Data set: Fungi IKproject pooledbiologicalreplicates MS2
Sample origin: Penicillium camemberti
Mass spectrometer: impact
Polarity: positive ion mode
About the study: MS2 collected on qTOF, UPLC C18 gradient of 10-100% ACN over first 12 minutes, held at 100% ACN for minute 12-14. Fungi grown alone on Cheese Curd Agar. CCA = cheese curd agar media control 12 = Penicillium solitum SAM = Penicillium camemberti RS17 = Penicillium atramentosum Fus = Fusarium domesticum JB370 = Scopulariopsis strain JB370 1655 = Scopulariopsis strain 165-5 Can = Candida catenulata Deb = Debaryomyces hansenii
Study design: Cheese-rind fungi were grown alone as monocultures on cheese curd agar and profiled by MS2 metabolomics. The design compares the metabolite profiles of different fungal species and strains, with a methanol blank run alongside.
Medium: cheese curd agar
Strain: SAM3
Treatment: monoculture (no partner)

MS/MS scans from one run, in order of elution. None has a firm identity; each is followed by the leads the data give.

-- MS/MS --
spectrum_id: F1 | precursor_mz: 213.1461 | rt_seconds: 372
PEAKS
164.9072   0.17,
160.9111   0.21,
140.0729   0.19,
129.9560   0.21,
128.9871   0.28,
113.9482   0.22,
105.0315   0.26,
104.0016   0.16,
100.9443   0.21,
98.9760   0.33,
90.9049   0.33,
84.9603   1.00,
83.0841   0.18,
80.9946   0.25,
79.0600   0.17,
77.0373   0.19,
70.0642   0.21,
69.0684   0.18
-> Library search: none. Formula: undetermined.

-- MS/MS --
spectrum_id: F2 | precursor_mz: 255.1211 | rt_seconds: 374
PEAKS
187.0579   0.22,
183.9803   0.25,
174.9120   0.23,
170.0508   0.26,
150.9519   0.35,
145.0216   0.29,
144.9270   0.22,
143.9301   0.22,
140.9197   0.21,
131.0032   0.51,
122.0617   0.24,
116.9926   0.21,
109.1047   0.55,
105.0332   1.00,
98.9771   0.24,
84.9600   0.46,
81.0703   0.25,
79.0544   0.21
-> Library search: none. Formula: undetermined. Precursor loses C5H8 to 187.0579. By mass alone: 81.0703 C6H9+, 79.0544 C6H7+.

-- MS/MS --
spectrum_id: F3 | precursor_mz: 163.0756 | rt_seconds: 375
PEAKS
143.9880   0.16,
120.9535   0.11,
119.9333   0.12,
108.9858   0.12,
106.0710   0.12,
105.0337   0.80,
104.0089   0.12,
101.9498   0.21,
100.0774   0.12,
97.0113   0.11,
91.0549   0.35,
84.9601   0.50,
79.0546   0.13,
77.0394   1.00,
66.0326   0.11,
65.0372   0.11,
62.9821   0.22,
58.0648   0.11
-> Ion C10H11O2+, likely [M+H]+ of C10H10O2; structure open.

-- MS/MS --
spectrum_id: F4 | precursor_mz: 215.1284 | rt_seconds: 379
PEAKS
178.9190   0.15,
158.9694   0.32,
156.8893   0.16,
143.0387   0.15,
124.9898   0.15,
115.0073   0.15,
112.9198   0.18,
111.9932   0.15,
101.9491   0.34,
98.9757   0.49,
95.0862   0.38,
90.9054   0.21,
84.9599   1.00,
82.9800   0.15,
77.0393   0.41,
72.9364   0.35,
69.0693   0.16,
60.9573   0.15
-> Tentative composition C11H19O4+. The call may need more than this one scan. Some main peaks are unassigned, so the spectrum may be mixed.

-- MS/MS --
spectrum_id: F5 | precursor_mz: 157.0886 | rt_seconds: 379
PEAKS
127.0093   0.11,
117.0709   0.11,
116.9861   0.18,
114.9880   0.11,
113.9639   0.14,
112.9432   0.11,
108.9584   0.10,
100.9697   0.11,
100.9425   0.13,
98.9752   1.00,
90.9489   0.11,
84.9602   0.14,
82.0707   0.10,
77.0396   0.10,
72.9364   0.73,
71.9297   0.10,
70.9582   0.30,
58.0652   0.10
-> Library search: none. Formula: undetermined. By mass alone: 117.0709 C9H9+.

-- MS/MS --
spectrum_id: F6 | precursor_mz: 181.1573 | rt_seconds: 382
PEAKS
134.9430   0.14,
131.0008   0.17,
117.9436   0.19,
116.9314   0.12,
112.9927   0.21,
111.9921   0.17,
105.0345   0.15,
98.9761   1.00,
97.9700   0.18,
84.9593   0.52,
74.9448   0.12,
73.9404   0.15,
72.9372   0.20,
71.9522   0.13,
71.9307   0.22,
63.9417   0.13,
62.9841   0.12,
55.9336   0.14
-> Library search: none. Formula: undetermined.

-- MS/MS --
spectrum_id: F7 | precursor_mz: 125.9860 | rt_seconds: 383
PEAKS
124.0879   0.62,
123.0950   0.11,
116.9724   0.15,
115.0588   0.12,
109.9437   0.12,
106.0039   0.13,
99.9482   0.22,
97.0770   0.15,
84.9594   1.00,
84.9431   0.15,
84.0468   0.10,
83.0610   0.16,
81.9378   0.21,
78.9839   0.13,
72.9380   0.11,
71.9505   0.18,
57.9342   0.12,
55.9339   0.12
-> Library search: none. Formula: undetermined.

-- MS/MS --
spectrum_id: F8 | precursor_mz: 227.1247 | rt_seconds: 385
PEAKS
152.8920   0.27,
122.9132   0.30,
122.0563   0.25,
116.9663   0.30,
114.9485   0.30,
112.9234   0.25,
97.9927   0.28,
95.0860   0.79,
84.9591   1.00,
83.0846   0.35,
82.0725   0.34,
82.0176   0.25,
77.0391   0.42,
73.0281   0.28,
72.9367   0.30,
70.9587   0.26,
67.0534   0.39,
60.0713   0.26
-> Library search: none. Formula: undetermined. By mass alone: 73.0281 C3H5O2+.

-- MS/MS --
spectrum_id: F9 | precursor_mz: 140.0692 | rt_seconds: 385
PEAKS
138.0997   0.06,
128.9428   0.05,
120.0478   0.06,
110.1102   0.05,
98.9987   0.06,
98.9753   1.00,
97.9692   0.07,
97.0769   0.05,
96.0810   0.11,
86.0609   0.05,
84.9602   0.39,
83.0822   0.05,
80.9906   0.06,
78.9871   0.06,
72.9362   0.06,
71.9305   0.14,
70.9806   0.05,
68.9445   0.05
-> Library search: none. Formula: undetermined. By mass alone: 96.0810 C6H10N+, 86.0609 C4H8NO+.

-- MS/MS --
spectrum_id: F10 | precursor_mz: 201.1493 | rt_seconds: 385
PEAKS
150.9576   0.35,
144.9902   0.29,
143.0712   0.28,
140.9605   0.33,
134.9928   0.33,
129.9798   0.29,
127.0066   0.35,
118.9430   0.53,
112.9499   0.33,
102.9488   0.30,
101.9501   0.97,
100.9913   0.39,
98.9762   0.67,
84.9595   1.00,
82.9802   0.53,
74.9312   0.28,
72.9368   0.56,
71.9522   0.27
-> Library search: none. Formula: undetermined. By mass alone: 143.0712 C7H11O3+.

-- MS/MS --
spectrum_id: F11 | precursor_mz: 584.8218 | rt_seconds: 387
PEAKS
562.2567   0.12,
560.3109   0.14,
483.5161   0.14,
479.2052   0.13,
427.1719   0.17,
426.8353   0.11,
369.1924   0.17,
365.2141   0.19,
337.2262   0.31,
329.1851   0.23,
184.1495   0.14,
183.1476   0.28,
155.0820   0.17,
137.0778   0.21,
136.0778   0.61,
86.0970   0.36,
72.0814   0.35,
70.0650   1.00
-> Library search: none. Formula: undetermined. By mass alone: 86.0970 C5H12N+, 72.0814 C4H10N+, 70.0650 C4H8N+.

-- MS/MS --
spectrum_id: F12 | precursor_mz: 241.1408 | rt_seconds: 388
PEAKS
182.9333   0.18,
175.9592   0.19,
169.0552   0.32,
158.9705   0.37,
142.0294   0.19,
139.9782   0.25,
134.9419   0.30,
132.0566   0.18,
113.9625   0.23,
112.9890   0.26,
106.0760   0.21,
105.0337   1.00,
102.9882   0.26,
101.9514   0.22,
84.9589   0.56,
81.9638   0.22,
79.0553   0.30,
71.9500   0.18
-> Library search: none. Formula: undetermined.

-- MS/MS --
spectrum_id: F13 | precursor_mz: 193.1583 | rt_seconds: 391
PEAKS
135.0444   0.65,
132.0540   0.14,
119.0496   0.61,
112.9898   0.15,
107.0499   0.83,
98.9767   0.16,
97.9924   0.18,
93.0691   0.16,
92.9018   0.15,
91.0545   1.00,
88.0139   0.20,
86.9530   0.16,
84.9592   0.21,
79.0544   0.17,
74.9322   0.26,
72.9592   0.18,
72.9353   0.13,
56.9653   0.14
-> Ion C13H21O+, likely [M+H]+ of C13H20O; structure open. Some main peaks are unassigned, so the spectrum may be mixed.

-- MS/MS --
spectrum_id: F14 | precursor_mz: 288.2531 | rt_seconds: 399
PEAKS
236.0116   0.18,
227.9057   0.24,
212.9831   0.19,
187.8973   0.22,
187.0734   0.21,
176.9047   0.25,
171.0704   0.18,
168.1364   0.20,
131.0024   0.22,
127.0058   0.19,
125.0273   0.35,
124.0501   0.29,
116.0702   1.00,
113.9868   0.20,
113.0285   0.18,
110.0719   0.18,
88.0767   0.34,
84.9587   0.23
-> Tentative composition C16H34NO3+. Some main peaks are unassigned, so the spectrum may be mixed.

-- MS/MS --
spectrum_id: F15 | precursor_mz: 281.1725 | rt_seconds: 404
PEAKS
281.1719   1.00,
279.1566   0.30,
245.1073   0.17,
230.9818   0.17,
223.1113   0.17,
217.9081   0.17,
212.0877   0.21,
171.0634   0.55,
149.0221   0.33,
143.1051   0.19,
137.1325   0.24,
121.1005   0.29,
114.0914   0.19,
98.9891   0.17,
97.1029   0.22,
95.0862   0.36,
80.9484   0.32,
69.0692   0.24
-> [M+Na]+ of C14H26O4; a weak lead is Tetradecanedioic acid, O=C(O)CCCCCCCCCCCCC(=O)O or something close to it. Some main peaks are unassigned, so the spectrum may be mixed.

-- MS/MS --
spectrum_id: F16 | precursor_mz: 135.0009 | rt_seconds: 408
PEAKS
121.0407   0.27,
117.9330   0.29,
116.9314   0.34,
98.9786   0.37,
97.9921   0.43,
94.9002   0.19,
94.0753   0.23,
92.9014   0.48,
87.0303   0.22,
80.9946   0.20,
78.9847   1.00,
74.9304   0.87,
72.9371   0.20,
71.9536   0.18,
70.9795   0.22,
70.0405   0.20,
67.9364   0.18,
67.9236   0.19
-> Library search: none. Formula: undetermined.

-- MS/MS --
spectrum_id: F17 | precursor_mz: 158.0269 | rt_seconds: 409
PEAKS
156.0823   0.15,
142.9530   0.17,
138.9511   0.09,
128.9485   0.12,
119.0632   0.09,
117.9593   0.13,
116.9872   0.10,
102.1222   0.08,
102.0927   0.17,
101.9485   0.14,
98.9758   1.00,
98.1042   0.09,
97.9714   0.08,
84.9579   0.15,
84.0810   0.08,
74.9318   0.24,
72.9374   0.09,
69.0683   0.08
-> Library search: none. Formula: undetermined.

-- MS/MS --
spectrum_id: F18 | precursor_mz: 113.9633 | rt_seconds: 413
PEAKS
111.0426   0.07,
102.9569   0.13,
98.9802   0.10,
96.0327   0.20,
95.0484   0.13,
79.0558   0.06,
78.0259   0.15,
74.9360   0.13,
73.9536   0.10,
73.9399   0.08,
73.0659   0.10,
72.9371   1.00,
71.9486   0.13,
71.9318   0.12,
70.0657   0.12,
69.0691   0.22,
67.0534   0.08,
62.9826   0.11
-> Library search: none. Formula: undetermined.

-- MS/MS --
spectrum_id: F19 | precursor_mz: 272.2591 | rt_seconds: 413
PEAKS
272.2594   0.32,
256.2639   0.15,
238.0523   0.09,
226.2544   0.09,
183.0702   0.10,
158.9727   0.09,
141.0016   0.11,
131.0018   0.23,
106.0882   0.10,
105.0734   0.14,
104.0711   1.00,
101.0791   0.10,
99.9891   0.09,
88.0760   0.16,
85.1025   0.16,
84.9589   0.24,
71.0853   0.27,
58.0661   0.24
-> Ion C16H34NO2+, likely [M+H]+ of C16H33NO2; structure open.
Peak formulas, by exact mass: 58.0661 = C3H8N+ | 71.0853 = C5H11+ | 85.1025 = C6H13+ | 88.0760 = C4H10NO+ | 104.0711 = C4H10NO2+ | 226.2544 = C15H32N+ | 272.2594 = C16H34NO2+ (precursor)
Structure candidates, most likely first: 2-(Dodecyldimethylammonio)acetate, CCCCCCCCCCCC[N+](C)(C)CC(=O)[O-] as [M+H]+ 0.47 | delmopinol, CCCC(CCC)CCCC1COCCN1CCO as [M+H]+ 0.20 | Dodecyl methacrylate, C=C(C)C(=O)OCCCCCCCCCCCC as [M+NH4]+ 0.06 | not listed 0.27

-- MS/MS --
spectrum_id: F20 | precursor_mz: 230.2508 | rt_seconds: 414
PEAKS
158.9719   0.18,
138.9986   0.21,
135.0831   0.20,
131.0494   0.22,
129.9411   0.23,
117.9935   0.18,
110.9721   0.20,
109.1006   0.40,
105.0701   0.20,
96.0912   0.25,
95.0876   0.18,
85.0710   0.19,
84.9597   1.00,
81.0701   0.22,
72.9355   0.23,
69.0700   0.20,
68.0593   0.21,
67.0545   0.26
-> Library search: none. Formula: undetermined.

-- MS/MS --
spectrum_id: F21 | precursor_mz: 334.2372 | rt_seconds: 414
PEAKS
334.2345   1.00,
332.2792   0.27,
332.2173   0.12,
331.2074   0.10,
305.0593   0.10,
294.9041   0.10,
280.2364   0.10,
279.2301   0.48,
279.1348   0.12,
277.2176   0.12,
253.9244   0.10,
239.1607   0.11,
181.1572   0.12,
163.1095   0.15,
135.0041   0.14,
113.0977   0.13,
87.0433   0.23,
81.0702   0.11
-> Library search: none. Formula: undetermined. By mass alone: 87.0433 C4H7O2+, 81.0702 C6H9+.

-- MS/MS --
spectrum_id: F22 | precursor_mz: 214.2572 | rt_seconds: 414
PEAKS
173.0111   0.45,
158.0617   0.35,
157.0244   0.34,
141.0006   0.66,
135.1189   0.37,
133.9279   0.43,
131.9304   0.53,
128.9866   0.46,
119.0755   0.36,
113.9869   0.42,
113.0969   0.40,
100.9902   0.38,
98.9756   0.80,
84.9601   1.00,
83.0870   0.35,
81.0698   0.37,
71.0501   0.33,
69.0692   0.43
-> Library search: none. Formula: undetermined.

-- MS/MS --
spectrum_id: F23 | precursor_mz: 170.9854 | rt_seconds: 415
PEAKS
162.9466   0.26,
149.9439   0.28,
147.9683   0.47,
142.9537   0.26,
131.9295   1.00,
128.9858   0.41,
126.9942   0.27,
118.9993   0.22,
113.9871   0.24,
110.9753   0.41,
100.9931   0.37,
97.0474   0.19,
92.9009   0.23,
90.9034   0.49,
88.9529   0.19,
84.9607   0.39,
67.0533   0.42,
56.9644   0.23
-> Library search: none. Formula: undetermined. Precursor loses C2H4 to 142.9537.

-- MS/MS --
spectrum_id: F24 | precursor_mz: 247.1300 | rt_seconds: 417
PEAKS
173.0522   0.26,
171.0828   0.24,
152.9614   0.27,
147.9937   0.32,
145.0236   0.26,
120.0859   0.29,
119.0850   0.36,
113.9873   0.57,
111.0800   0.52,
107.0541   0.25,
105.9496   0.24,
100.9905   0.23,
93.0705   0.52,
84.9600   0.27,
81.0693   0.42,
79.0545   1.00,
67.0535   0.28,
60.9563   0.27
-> Tentative composition C13H20NaO3+. Some main peaks are unassigned, so the spectrum may be mixed.

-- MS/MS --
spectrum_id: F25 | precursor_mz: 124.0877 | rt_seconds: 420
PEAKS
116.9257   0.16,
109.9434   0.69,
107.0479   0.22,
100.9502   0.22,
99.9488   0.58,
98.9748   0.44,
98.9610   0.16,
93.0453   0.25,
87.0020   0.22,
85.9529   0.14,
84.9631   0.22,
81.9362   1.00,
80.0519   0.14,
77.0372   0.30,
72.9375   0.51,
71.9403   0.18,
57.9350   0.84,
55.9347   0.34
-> Tentative composition C6H10N3+. The call may need more than this one scan. Some main peaks are unassigned, so the spectrum may be mixed.
